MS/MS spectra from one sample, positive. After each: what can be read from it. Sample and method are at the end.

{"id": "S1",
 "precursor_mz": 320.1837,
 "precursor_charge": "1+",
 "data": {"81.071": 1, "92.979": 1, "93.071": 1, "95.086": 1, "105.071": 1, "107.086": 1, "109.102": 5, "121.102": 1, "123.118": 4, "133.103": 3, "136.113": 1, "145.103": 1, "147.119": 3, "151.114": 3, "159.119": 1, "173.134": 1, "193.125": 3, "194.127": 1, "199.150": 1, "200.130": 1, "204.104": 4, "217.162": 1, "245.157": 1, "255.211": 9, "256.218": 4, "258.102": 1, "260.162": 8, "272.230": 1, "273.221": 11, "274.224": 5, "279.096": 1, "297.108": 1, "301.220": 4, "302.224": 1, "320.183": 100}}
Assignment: Best ion formula, uncertain: C16H27NNaO4+. This scan alone may not settle the call. Observed at 302 s.

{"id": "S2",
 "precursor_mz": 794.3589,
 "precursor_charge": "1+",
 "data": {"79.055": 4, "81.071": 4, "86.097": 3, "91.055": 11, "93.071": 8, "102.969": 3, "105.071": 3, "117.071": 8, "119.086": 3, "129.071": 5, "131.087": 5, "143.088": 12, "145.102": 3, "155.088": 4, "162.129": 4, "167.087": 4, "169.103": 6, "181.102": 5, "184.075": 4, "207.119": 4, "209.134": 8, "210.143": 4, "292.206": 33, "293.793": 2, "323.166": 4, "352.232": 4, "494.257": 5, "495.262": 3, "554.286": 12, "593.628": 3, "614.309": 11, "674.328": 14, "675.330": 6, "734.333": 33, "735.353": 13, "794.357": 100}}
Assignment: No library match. Formula: undetermined. Low-mass fragments fit 117.071 C9H9+, 93.071 C7H9+, 91.055 C7H7+. Often a marker: 91.055 (benzyl or tropylium); isomers are possible. Observed at 302 s.

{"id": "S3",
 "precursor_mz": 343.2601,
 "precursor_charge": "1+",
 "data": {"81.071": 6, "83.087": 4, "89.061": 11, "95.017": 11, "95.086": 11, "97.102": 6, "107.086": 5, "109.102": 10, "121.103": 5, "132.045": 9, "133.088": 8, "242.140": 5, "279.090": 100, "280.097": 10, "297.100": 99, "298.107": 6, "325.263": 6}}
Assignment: Best ion formula, uncertain: C18H35N2O4+. This ion alone may not settle the call. Some main peaks are unassigned, so the spectrum may be mixed. Observed at 302 s.

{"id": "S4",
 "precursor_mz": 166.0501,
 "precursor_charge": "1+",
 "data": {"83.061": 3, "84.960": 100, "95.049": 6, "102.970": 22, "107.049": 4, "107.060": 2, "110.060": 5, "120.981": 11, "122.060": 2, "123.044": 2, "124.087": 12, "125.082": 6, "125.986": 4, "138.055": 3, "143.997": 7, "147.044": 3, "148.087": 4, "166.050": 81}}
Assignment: Likely calcium adduct ion: CaC2H12N3O3+. Observed at 303 s.

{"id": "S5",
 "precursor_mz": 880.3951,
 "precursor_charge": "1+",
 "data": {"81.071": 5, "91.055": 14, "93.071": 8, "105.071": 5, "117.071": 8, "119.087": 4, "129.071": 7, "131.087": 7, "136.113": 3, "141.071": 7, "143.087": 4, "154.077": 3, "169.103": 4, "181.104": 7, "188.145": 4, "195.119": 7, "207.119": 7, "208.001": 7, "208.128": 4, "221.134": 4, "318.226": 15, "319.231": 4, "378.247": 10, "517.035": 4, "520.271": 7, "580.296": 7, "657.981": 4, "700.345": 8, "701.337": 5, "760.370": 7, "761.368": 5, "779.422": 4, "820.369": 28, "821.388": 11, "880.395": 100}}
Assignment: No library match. Formula: undetermined. Low-mass fragments fit 141.071 C11H9+, 93.071 C7H9+, 91.055 C7H7+. Often a marker: 91.055 (benzyl or tropylium); isomers are possible. Observed at 304 s.

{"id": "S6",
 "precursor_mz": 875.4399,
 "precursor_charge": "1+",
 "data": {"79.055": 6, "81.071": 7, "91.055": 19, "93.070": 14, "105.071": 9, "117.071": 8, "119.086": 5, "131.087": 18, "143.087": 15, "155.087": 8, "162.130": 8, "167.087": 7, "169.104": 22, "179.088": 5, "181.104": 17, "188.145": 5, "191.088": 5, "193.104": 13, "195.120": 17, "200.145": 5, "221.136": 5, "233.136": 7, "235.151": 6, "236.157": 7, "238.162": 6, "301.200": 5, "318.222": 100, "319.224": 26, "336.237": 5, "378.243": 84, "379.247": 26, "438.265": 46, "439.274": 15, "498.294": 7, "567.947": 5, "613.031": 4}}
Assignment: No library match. Formula: undetermined. Low-mass fragments fit 105.071 C8H9+, 93.070 C7H9+, 91.055 C7H7+. Often a marker: 91.055 (benzyl or tropylium); isomers are possible. Observed at 305 s.

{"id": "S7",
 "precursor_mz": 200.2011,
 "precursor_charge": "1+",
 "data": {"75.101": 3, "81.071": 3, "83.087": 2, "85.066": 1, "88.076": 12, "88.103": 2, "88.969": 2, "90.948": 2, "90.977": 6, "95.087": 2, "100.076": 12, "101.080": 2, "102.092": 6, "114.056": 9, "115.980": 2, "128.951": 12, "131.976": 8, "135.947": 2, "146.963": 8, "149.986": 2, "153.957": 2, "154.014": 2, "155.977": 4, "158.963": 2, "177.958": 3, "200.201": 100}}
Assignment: C12H26NO+; most likely C12H25NO as [M+H]+. No structure assigned. Observed at 305 s.

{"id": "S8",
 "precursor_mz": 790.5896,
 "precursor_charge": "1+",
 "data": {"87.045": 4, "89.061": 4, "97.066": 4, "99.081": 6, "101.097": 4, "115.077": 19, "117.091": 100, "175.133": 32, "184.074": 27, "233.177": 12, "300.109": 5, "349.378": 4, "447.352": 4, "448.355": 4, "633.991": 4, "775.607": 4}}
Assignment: [M+NH4]+ of C39H80O14, probably CC(O)COC(C)COC(C)COC(C)COC(C)COC(C)COC(C)COC(C)COC(C)COC(C)COC(C)COC(C)COC(C)CO. Class: Organooxygen compounds. Observed at 305 s.
Chance of each structure for C39H80O14 [M+NH4]+: CC(O)COC(C)COC(C)COC(C)COC(C)COC(C)COC(C)COC(C)COC(C)COC(C)COC(C)COC(C)COC(C)CO: 0.74; none of these: 0.26

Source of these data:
Organism: Zea mays
Acquired on: Q-Exactive
Preparation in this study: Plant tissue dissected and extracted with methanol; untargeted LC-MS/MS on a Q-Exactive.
Run details: extract: methanol; treatment: untreated control; material: corn plant tissue
Project: Corn-Bacillus Interaction V
